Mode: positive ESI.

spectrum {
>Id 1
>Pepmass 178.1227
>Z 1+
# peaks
178.1226, 100.0 "C11H16NO+ (precursor)" / 119.0492, 48.8 "C8H7O+ (loss of C3H9N)" / 155.9747, 23.2 / 73.0287, 23.0 / 58.0656, 15.5 "C3H8N+" / 91.0544, 10.3 "C7H7+ (loss of C4H9NO)" / 128.9511, 8.1 / 131.9741, 6.4
88.0221, 5.5 / 109.1019, 3.6 "C8H13+ (loss of C3H3NO)"
}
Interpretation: Tentatively trimethyl(phenacyl)azanium, C[N+](C)(C)CC(=O)c1ccccc1 (C11H16NO, [M]+). Estimated probability 0.56. Retention 80 s.
Chance of each structure for C11H16NO [M]+: 0.56 trimethyl(phenacyl)azanium, C[N+](C)(C)CC(=O)c1ccccc1; 0.44 other

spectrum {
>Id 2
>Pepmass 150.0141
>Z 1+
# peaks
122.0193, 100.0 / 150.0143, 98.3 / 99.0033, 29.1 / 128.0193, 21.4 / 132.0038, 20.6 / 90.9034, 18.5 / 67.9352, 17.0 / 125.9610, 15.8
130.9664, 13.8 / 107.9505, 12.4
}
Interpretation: Losses from the precursor: H2O to 132.0038, CO to 122.0193. Retention 80 s.

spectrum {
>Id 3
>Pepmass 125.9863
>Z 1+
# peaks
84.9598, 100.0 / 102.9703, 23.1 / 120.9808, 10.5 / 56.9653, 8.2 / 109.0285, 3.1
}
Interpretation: Reads as calcium adduct ion (CaC3H4NO2+). Estimated probability 0.65. Retention 82 s.

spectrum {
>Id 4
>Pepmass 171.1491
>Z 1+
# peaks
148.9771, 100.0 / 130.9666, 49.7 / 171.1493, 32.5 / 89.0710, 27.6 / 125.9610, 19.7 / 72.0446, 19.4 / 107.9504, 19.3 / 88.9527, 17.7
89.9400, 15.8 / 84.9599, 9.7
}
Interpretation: Ion formula probably C9H19N2O+. Some main peaks are unassigned, so the spectrum may be mixed. Retention 82 s.

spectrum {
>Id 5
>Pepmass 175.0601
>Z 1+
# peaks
151.9375, 100.0 / 69.0339, 81.3 "C4H5O+" / 83.0493, 60.2 "C5H7O+ (loss of C2H4O4)" / 125.0025, 58.4 / 133.9270, 39.1 / 147.0654, 36.3 "C6H11O4+ (loss of CO)" / 87.0442, 31.6 "C4H7O2+ (loss of C3H4O3)" / 85.0285, 29.5 "C4H5O2+ (loss of C3H6O3)"
92.9001, 28.7 / 111.0440, 27.8 "C6H7O2+ (loss of CH2O2 + H2O)"
}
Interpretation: Composition C7H11O5+; not identified further. Estimated probability 0.99. Retention 83 s.
Chance of each structure: 0.29 O=COC1COC2C(O)COC12 as [M+H]+; 0.06 O=COC(CO)C1OCC(O)C1O as [M+H-H2O]+; 0.03 [2-(3,4-dihydroxyoxolan-2-yl)-2-hydroxyethyl] formate, O=COCC(O)C1OCC(O)C1O as [M+H-H2O]+; 0.62 other

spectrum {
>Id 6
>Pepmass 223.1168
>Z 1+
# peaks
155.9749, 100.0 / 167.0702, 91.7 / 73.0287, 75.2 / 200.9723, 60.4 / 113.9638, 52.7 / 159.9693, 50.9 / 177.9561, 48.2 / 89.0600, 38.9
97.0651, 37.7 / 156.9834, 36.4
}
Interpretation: Composition C9H19O6+; not identified further. Some main peaks are unassigned, so the spectrum may be mixed. Retention 85 s.

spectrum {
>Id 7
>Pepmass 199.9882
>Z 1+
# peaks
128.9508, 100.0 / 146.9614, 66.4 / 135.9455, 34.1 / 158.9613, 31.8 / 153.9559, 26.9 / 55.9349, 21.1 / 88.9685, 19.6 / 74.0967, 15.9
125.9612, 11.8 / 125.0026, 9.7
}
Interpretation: Reads as inorganic or metal-containing ion. Estimated probability 0.80. Retention 87 s.

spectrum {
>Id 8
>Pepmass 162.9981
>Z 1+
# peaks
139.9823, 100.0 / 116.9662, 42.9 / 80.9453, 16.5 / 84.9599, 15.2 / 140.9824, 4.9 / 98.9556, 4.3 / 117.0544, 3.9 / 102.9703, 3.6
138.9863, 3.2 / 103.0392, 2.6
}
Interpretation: Reads as inorganic or metal-containing ion. This scan alone may not settle the call. Estimated probability 0.78. Retention 89 s.

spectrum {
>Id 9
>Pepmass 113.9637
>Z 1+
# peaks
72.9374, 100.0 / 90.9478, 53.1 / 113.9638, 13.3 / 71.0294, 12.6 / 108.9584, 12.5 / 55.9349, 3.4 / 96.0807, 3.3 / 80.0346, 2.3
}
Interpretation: Reads as iron adduct ion (FeC2H4NO+). Estimated probability 0.97. Retention 89 s.

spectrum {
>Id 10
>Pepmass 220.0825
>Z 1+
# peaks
220.0832, 100.0 "C9H10N5O2+ (precursor)" / 90.9767, 23.2 / 202.0722, 16.0 "C9H8N5O+ (loss of H2O)" / 192.0882, 5.9 "C8H10N5O+ (loss of CO)" / 175.0616, 3.7 "C8H7N4O+ (loss of CH3NO)" / 177.0769, 3.0 "C8H9N4O+ (loss of HNCO)" / 178.0722, 2.7 "C7H8N5O+ (loss of C2H2O)" / 161.0596, 2.7
185.0461, 2.7 "C9H5N4O+ (loss of H2O + NH3)" / 164.0564, 2.0 "C6H6N5O+ (loss of C3H4O)"
}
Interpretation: Composition C9H10N5O2+; not identified further. Estimated probability 1.00. Retention 91 s.

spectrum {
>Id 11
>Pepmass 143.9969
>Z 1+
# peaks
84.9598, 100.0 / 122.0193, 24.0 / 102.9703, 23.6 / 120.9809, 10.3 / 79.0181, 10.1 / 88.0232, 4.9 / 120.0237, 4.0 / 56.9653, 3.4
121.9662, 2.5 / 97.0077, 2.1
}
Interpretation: Reads as inorganic or metal-containing ion. Estimated probability 0.80. Retention 93 s.

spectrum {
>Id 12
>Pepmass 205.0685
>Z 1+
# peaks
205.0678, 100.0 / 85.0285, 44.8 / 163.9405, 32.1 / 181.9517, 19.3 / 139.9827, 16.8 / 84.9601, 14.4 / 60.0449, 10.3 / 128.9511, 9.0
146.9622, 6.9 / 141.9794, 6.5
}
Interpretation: Likely Mannitol, OCC(O)C(O)C(O)C(O)CO or a close isomer (C6H14O6, [M+Na]+). Retention 94 s.

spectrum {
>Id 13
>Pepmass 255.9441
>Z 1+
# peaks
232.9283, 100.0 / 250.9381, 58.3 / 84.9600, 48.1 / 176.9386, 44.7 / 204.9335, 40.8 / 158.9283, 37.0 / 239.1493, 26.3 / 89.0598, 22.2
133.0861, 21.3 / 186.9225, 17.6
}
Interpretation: Reads as inorganic or metal-containing ion. Estimated probability 0.80. Retention 96 s.

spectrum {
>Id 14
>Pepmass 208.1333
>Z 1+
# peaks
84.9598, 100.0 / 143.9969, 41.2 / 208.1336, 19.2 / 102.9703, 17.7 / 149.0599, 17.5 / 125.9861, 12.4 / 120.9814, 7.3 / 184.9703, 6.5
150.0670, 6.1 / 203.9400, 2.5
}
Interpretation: Ion formula probably C12H18NO2+. Some main peaks are unassigned, so the spectrum may be mixed. Retention 96 s.

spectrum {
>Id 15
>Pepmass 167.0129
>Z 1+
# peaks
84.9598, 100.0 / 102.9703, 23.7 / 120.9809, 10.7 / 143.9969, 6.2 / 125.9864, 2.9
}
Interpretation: Reads as inorganic or metal-containing ion. Estimated probability 0.80. Retention 96 s.

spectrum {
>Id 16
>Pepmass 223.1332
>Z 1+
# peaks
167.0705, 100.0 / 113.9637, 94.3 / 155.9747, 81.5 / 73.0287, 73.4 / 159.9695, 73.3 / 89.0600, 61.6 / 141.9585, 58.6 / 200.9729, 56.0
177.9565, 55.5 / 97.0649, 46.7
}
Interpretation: Ion formula probably C13H19O3+. Some main peaks are unassigned, so the spectrum may be mixed. Retention 97 s.

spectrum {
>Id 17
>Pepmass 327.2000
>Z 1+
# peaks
89.0598, 100.0 "C4H9O2+ (*CCOCCO)" / 133.0861, 51.4 "C6H13O3+ (*CCOCCOCCO)" / 283.1761, 8.0 "C12H27O7+ (loss of C2H4O)" / 177.1116, 6.5 "C8H17O4+ (*CCOCCOCCOCCO)" / 73.0286, 5.6 "C3H5O2+" / 87.0442, 4.5 "C4H7O2+" / 269.2632, 3.9 / 70.0654, 3.9
53.9479, 3.3 / 50.9894, 2.7
}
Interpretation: Likely heptaethylene glycol, OCCOCCOCCOCCOCCOCCOCCO (C14H30O8, [M+H]+). Estimated probability 0.74. Retention 97 s.
Chance of each structure for C14H30O8 [M+H]+: 0.74 heptaethylene glycol, OCCOCCOCCOCCOCCOCCOCCO; 0.26 other

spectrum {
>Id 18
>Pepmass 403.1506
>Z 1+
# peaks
252.1017, 100.0 "C16H14NO2+" / 298.1061, 48.1 "C17H16NO4+" / 340.1180, 45.1 "C19H18NO5+ (loss of CH5NO2)" / 294.1121, 43.7 "C18H16NO3+" / 281.0807, 29.5 "C17H13O4+" / 297.1226, 18.0 "C17H17N2O3+" / 235.0753, 16.7 "C16H11O2+" / 403.1507, 11.5 "C20H23N2O7+ (precursor)"
253.1047, 9.4 / 385.1388, 7.5 "C20H21N2O6+ (loss of H2O)"
}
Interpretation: Ion formula probably C20H23N2O7+. Estimated probability 0.69. Retention 99 s.
Chance of each structure for C20H22N2O7 [M+H]+: 0.12 CC(=O)NC(Cc1ccc(O)c(-c2cc(CC(N)C(=O)O)ccc2O)c1)C(=O)O (in silico); 0.88 other

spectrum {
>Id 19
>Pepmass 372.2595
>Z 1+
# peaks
89.0597, 100.0 "C4H9O2+" / 133.0859, 83.4 "C6H13O3+" / 327.2032, 56.4 "C14H31O8+ (loss of C2H7N)" / 177.1127, 22.8 "C8H17O4+" / 73.0289, 10.8 "C3H5O2+" / 70.0658, 7.5 / 86.0965, 5.8 / 103.0392, 5.8 "C4H7O3+"
134.0901, 5.4 / 261.8748, 4.7
}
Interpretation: Ion C16H38NO8+, likely [M+NH4]+ of C16H34O8; structure open. Likely class: Organooxygen compounds. Estimated probability 0.85. Retention 100 s.
Chance of each structure for C16H34O8 [M+NH4]+: 0.30 CCOCCOCCOCCOCCOCCOCCOCCO; 0.05 CCC(O)COCCOCCOCCOCCOCCOCCO; 0.65 other

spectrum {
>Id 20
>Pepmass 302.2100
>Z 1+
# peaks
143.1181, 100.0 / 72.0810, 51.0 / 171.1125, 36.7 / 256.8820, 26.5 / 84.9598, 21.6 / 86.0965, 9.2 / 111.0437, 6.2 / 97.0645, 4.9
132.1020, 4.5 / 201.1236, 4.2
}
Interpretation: Small ions: 86.0965 C5H12N+, 72.0810 C4H10N+. Retention 101 s.

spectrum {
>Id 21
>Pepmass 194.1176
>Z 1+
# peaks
194.1177, 100.0 "C11H16NO2+ (precursor)" / 135.0441, 53.7 "C8H7O2+ (loss of C3H9N)" / 58.0656, 16.5 "C3H8N+" / 89.0598, 5.2 / 107.0492, 3.4 "C7H7O+ (loss of C4H9NO)" / 134.0962, 2.0 / 59.0495, 2.0 / 136.0477, 2.0
170.9733, 1.6 / 113.0597, 1.3
}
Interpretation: Ion C11H16NO2+, likely [M]+ of C11H16NO2; structure open. Estimated probability 0.87. Retention 101 s.
Chance of each structure for C11H16NO2 [M]+: 0.57 (4-carboxyphenyl)methyl-trimethylazanium, C[N+](C)(C)Cc1ccc(C(=O)O)cc1; 0.06 (3-carboxyphenyl)methyl-trimethylazanium, C[N+](C)(C)Cc1cccc(C(=O)O)c1; 0.37 other

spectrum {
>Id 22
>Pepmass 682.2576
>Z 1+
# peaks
166.0863, 100.0 "C9H12NO2+" / 120.0808, 79.4 "C8H10N+" / 130.0500, 42.2 "C5H8NO3+" / 295.1279, 36.2 / 241.0819, 27.5 "C10H13N2O5+" / 84.0444, 25.0 "C4H6NO+" / 424.1706, 20.6 "C19H26N3O8+" / 186.0917, 19.8 "C12H12NO+"
259.0921, 17.3 "C10H15N2O6+" / 168.0658, 17.2 "C8H10NO3+"
}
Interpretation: Tentatively NC(CCC(=O)NC(CCC(=O)NC(CCC(=O)NC(CCC(=O)NC(Cc1ccccc1)C(=O)O)C(=O)O)C(=O)O)C(=O)O)C(=O)O (C29H39N5O14, [M+H]+). Likely class: Carboxylic acids and derivatives. Estimated probability 0.60. Retention 101 s.
Chance of each structure for C29H39N5O14 [M+H]+: 0.60 NC(CCC(=O)NC(CCC(=O)NC(CCC(=O)NC(CCC(=O)NC(Cc1ccccc1)C(=O)O)C(=O)O)C(=O)O)C(=O)O)C(=O)O; 0.40 other

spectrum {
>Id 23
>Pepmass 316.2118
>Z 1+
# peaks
102.0914, 100.0 "C5H12NO+" / 316.2115, 49.4 "C16H30NO5+ (precursor)" / 69.0338, 30.9 "C4H5O+" / 147.0652, 29.1 "C6H11O4+" / 123.1170, 28.0 "C9H15+" / 165.0758, 21.5 "C6H13O5+" / 129.0548, 12.7 "C6H9O3+" / 85.0286, 10.6 "C4H5O2+"
111.0443, 9.1 "C6H7O2+" / 99.0442, 4.8 "C5H7O2+"
}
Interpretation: Ion formula probably C16H30NO5+. Estimated probability 0.81. Retention 102 s.

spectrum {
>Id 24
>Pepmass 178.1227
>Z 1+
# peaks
178.1222, 100.0 "C11H16NO+ (precursor)" / 119.0492, 39.5 "C8H7O+ (loss of C3H9N)" / 73.0286, 31.9 / 155.9749, 23.8 / 58.0656, 23.7 "C3H8N+" / 91.0542, 16.4 "C7H7+ (loss of C4H9NO)" / 128.9505, 10.2 / 88.0214, 9.4
131.9739, 9.0 / 69.0702, 7.8 "C5H9+"
}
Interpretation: Ion formula probably C11H16NO+. Estimated probability 0.57. Retention 102 s.
Chance of each structure for C11H16NO [M]+: 0.17 trimethyl(phenacyl)azanium, C[N+](C)(C)CC(=O)c1ccccc1; 0.15 (2-formylphenyl)methyl-trimethylazanium, C[N+](C)(C)Cc1ccccc1C=O; 0.03 (3-formylphenyl)methyl-trimethylazanium, C[N+](C)(C)Cc1cccc(C=O)c1; 0.65 other

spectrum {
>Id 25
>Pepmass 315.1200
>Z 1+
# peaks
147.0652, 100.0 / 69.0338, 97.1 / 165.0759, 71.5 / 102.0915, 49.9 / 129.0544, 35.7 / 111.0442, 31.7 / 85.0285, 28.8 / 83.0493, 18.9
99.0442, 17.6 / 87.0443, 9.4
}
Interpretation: Small ions: 111.0442 C6H7O2+, 102.0915 C5H12NO+, 99.0442 C5H7O2+, 87.0443 C4H7O2+, 85.0285 C4H5O2+, 83.0493 C5H7O+, 69.0338 C4H5O+. Retention 102 s.

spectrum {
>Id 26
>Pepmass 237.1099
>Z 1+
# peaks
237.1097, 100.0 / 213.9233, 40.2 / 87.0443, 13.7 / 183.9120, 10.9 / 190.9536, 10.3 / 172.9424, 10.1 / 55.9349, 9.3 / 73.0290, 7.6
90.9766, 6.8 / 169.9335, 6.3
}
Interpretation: Small ions: 87.0443 C4H7O2+, 73.0290 C3H5O2+. Retention 103 s.

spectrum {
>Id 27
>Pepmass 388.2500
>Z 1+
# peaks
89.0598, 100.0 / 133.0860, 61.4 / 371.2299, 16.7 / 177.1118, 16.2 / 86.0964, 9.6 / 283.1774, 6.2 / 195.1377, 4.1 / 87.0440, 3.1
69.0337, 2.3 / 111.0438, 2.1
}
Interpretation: Small ions: 89.0598 C4H9O2+, 86.0964 C5H12N+. Possible markers: 89.0598 (polyethylene glycol unit). Retention 104 s.

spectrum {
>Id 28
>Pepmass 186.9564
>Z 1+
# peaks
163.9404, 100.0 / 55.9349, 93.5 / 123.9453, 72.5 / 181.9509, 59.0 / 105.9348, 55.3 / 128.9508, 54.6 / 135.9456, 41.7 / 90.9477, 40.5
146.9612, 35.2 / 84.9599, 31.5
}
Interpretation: Reads as inorganic or metal-containing ion. Estimated probability 0.80. Retention 105 s.

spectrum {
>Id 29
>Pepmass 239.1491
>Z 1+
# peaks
89.0598, 100.0 "C4H9O2+ (*CCOCCO)" / 133.0860, 38.3 "C6H13O3+ (*CCOCCOCCO)" / 73.0289, 15.5 "C3H5O2+" / 195.1230, 13.4 "C8H19O5+ (loss of C2H4O)" / 84.9600, 7.1 / 239.1486, 6.2 "C10H23O6+ (precursor)" / 177.1130, 4.7 "C8H17O4+ (*CCOCCOCCOCCO)" / 159.0443, 4.7
107.0702, 4.4 "C4H11O3+ (*OCCOCCO)" / 199.0611, 3.4
}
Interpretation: Likely pentaethylene glycol, OCCOCCOCCOCCOCCO (C10H22O6, [M+H]+). Likely class: Organooxygen compounds. Estimated probability 0.86. Retention 105 s.
Chance of each structure for C10H22O6 [M+H]+: 0.86 pentaethylene glycol, OCCOCCOCCOCCOCCO; 0.14 other

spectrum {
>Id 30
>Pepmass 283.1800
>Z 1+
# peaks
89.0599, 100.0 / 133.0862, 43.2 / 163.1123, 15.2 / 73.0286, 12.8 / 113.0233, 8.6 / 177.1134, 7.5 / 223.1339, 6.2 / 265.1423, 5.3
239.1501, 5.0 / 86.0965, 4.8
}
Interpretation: Composition C18H23N2O+; not identified further. This scan alone may not settle the call. Some main peaks are unassigned, so the spectrum may be mixed. Retention 105 s.

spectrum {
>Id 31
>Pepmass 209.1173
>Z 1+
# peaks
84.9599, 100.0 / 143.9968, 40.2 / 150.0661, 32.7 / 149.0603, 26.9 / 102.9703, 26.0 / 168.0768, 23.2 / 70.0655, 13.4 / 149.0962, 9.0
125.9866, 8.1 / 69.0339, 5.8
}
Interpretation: Small ions: 168.0768 C7H10N3O2+, 149.0962 C10H13O+, 70.0655 C4H8N+, 69.0339 C4H5O+. Retention 105 s.

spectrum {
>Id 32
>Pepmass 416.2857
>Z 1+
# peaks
89.0598, 100.0 "C4H9O2+" / 133.0860, 64.6 "C6H13O3+" / 371.2283, 34.7 "C16H35O9+ (loss of C2H7N)" / 177.1124, 28.6 "C8H17O4+" / 236.1503, 16.3 / 86.0969, 8.2 / 73.0290, 6.3 "C3H5O2+" / 333.1110, 6.0
139.0845, 5.2 / 72.0812, 4.2
}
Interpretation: Ion C18H42NO9+, likely [M+NH4]+ of C18H38O9; structure open. Likely class: Organooxygen compounds. Estimated probability 0.81. Retention 107 s.
Chance of each structure for C18H38O9 [M+NH4]+: 0.41 3,6,9,12,15,18,21,24-octaoxahexacosan-1-ol, CCOCCOCCOCCOCCOCCOCCOCCOCCO; 0.59 other

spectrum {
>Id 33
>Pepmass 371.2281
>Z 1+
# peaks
89.0598, 100.0 "C4H9O2+ (*CCOCCO)" / 133.0861, 49.2 "C6H13O3+ (*CCOCCOCCO)" / 177.1127, 10.6 "C8H17O4+ (*CCOCCOCCOCCO)" / 87.0441, 3.2 / 147.0658, 2.3 / 73.0288, 2.0
}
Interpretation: Likely Octaethylene glycol, OCCOCCOCCOCCOCCOCCOCCOCCO (C16H34O9, [M+H]+). Estimated probability 0.73. Retention 107 s.
Chance of each structure for C16H34O9 [M+H]+: 0.73 Octaethylene glycol, OCCOCCOCCOCCOCCOCCOCCOCCO; 0.27 other

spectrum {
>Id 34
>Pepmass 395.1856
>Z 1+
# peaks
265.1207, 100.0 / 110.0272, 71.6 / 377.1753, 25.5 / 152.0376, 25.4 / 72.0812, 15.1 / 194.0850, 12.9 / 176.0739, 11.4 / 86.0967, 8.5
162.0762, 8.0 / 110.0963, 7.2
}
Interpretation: Losses from the precursor: H2O to 377.1753. Small ions: 110.0963 C7H12N+, 86.0967 C5H12N+, 72.0812 C4H10N+. Retention 107 s.

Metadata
Source given for the study: environmental samples
Instrument: Q Exactive
Study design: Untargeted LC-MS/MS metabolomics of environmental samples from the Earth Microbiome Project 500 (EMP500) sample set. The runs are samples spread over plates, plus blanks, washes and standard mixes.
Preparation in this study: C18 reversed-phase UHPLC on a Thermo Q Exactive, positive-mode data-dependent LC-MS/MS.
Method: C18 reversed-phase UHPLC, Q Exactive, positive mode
Dataset: EMP 500 Metabolomics
Accession: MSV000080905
